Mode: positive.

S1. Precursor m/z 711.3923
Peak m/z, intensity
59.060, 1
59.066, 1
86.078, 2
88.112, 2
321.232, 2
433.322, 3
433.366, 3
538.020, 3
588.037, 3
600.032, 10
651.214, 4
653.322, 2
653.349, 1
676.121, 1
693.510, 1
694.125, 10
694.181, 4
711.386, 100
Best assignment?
Low-mass fragments fit 88.112 C5H14N+, 59.060 C2H7N2+. Elutes at 4.6 min.

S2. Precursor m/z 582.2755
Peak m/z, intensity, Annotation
59.067, 1, 
215.140, 2, 
223.050, 5, 
271.206, 3, 
279.110, 4, 
335.175, 5, 
397.074, 1, 
453.124, 10, C21H27O7P2+
481.212, 6, 
509.182, 14, C25H35O7P2+ loss of C4H11N
509.202, 6, 
563.458, 1, 
565.244, 100, C29H43O7P2+ loss of NH3
What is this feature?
Tentative composition C29H46NO7P2+. Elutes at 3.4 min.

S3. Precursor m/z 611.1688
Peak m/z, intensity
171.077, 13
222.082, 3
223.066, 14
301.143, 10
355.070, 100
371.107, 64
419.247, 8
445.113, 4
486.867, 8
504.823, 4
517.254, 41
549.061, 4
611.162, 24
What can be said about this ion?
Likely siloxane background ion. A better scan would help confirm this. Elutes at 4.0 min.

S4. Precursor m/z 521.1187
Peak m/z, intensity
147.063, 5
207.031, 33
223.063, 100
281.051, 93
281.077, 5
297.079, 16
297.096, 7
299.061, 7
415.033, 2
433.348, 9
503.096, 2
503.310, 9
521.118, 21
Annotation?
Likely siloxane background ion. Elutes at 4.4 min.

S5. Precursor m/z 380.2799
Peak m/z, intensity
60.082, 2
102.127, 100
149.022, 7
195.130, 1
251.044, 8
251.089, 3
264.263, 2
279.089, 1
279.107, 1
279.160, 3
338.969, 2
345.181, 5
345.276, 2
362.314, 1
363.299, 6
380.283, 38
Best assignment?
Low-mass fragments fit 102.127 C6H16N+. Formula candidates: C22H38NO4+ 0.30. Elutes at 3.6 min.

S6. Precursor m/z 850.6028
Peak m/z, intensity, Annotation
184.072, 18, C5H15NO4P+
667.518, 3, 
791.504, 2, 
791.541, 2, 
832.579, 100, C48H83NO8P+ loss of H2O
Annotation?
Likely the lipid PC 40:6;O (C48H84NO9P, [M+H]+). Elutes at 5.1 min.

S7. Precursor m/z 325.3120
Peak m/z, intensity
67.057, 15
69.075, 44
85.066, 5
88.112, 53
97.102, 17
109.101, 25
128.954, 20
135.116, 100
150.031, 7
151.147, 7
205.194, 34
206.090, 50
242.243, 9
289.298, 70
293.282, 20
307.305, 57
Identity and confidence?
Low-mass fragments fit 109.101 C8H13+, 97.102 C7H13+, 88.112 C5H14N+. Elutes at 3.7 min.

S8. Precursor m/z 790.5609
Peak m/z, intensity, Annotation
184.073, 12, C5H15NO4P+
650.437, 1, C33H65NO9P+
690.473, 1, C36H69NO9P+
772.548, 12, C42H79NO9P+ loss of H2O
790.559, 100, precursor
What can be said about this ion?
Tentative composition C42H81NO10P+. Likely class: Glycerophospholipids. Elutes at 3.6 min.

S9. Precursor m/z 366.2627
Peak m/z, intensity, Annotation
88.078, 2, 
88.113, 100, C5H14N+
284.297, 6, 
366.263, 33, precursor
Identity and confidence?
Tentative composition C21H36NO4+. A better scan would help confirm this. Elutes at 5.1 min.

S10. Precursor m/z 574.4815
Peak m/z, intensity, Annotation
149.022, 45, 
205.084, 31, 
265.216, 4, C17H29O2+
277.212, 18, 
279.159, 100, C16H23O4+
279.230, 13, C18H31O2+
296.186, 4, C16H26NO4+
341.283, 2, 
460.341, 3, 
465.379, 3, 
473.367, 7, 
521.436, 4, C36H57O2+ loss of 2 H2O + NH3
539.331, 3, 
539.427, 4, 
539.453, 5, 
556.439, 3, 
556.455, 3, 
557.458, 58, C36H61O4+ loss of NH3
Annotation?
Tentative composition C36H64NO4+. Elutes at 3.5 min.

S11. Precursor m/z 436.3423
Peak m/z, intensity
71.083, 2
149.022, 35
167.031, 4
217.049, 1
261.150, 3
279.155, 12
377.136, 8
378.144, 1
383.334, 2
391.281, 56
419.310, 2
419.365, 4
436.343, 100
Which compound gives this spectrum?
Tentative composition C26H46NO4+. The call may need more than this one scan. Elutes at 3.8 min.

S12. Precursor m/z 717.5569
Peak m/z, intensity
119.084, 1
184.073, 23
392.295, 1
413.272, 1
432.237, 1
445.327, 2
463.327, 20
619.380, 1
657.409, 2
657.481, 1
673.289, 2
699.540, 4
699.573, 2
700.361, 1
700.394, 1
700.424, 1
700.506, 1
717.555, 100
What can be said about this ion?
Formula candidates: C39H78N2O7P+ 0.09. Elutes at 4.3 min.

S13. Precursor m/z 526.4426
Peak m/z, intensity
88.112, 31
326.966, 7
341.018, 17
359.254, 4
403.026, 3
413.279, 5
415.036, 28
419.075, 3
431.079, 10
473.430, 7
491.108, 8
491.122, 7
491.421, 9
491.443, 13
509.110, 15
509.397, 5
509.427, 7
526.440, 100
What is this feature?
Low-mass fragments fit 88.112 C5H14N+. Elutes at 4.0 min.

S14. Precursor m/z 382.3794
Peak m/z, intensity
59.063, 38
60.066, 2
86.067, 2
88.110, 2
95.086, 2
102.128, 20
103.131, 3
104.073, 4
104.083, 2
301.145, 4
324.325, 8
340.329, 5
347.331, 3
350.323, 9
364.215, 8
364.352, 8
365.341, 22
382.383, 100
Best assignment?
Low-mass fragments fit 104.083 C3H10N3O+, 102.128 C6H16N+. Elutes at 4.4 min.

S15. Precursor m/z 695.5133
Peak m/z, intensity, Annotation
59.062, 1, 
512.437, 11, 
579.537, 1, 
580.534, 20, 
636.438, 16, C34H64NNaO6P+ loss of C3H9N
678.510, 1, 
695.505, 100, precursor
Annotation?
The ion is C37H73N2NaO6P+. Likely class: Sphingolipids. Elutes at 4.5 min.

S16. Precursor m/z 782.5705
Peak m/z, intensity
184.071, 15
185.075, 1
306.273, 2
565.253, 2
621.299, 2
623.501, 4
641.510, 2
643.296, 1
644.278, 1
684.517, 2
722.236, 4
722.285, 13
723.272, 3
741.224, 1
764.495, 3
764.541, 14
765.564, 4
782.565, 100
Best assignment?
Tentative composition C44H81NO8P+. Elutes at 4.7 min.

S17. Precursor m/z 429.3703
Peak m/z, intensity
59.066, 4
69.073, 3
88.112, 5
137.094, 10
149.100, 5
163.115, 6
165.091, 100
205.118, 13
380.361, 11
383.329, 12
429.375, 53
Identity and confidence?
Formula candidates: C24H49N2O4+ 0.15. Elutes at 5.0 min.

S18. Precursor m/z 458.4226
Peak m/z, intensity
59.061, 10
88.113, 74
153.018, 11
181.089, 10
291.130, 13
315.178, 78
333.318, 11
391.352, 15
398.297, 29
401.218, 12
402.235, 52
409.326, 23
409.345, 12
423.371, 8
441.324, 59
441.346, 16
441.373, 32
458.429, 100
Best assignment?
Low-mass fragments fit 88.113 C5H14N+, 59.061 C2H7N2+. Elutes at 3.7 min.

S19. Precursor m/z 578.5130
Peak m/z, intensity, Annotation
149.137, 2, 
263.232, 3, 
279.230, 5, 
281.230, 8, 
321.281, 2, 
375.327, 2, 
377.337, 3, 
417.362, 3, 
419.379, 2, 
449.364, 2, 
525.450, 8, 
525.476, 12, 
534.474, 2, 
543.475, 13, C36H63O3+ loss of H2O + NH3
543.500, 6, 
560.461, 4, 
561.490, 100, C36H65O4+ loss of NH3
578.511, 48, precursor
What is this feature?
Ion C36H68NO4+, likely [M+NH4]+ of C36H64O4; structure open. Elutes at 4.7 min.
Structure candidates for C36H64O4 [M+NH4]+, most likely first: CCCCCCC1C=CC(CCCCCCCC(=O)O)C(C=CCCCCCCCC(=O)O)C1CCCCCC (0.30); CCCCCC=CCC1C(CCCCCC)C=CC(CCCCCCCC(=O)O)C1CCCCCCCC(=O)O (0.13); CCCCCC1C=CC(CCCCCCCCC(=O)O)C(C=CCCCCCCCCC(=O)O)C1CCCCC (0.09); something else (0.48)

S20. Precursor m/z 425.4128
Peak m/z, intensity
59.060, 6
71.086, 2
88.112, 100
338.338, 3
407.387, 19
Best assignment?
Low-mass fragments fit 88.112 C5H14N+, 59.060 C2H7N2+. Formula candidates: C26H53N2O2+ 0.17. Elutes at 4.5 min.

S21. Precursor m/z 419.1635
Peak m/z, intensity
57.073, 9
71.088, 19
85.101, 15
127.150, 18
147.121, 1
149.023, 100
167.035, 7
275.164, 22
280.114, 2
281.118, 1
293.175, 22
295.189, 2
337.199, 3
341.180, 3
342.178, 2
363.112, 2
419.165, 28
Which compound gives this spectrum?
Low-mass fragments fit 85.101 C6H13+. Formula candidates: C21H27N2O5S+ 0.17. Elutes at 4.6 min.

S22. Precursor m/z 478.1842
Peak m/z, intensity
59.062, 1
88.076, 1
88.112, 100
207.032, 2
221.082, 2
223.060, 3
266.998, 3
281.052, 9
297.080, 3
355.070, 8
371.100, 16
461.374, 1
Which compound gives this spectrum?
Low-mass fragments fit 88.112 C5H14N+. Formula candidates: C27H28NO7+ 0.09. Elutes at 4.4 min.

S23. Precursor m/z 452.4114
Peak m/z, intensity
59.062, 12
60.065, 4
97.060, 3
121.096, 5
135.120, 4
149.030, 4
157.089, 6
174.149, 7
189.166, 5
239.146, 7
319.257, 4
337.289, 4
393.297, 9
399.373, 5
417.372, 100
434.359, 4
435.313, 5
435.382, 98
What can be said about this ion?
Neutral losses: NH3 to 435.382, H2O + NH3 to 417.372. Formula candidates: C28H54NO3+ 0.85. Under C28H54NO3+: peaks explained: 435.382 C28H51O3+, 417.372 C28H49O2+, 174.149 C9H20NO2+. Elutes at 4.1 min.

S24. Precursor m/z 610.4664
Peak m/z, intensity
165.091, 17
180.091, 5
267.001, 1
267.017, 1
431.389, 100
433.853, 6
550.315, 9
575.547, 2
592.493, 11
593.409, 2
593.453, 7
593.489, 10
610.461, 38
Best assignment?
Formula candidates: C35H64NO7+ 0.11. Elutes at 5.0 min.

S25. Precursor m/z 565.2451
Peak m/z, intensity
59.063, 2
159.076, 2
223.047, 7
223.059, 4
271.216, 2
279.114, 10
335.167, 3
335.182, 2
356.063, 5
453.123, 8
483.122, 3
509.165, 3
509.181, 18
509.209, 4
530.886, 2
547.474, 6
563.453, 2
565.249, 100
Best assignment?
Neutral losses: C4H8 to 509.181. Low-mass fragments fit 159.076 C6H11N2O3+. Elutes at 3.5 min.

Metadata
Method: positive mode QTOF
Run type: pooled QC
Study: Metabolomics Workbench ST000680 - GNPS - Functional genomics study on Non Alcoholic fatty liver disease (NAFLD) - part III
Keywords: Metabolomics Workbench, ST000680, MS analysis
